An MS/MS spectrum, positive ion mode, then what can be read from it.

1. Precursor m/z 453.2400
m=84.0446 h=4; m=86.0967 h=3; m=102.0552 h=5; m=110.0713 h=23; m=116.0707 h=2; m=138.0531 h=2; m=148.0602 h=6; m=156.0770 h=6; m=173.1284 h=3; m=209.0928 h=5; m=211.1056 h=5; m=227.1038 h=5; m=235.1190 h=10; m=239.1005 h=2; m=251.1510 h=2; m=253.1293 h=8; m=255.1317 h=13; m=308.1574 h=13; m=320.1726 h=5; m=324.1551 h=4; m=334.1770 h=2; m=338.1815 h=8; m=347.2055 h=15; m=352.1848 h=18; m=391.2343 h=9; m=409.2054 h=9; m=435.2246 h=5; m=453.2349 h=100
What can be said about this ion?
Low-mass fragments fit 173.1284 C8H17N2O2+, 156.0770 C6H10N3O2+, 116.0707 C5H10NO2+, 110.0713 C5H8N3+, 102.0552 C4H8NO2+, 86.0967 C5H12N+, 84.0446 C4H6NO+. Possible markers: 110.0713 (histidine immonium), 84.0446 (glutamate or glutamine fragment). It comes off at 0.6 min.

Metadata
Organisms in the study include: Pseudomonas, Bacillus
MS platform: Q Exactive
Study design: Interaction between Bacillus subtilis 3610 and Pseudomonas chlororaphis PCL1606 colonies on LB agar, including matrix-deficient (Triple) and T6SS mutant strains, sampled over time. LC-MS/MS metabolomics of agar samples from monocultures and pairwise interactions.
Run details: medium: LB agar; time: 24 h
Project: Pseud Bac timecourse 2
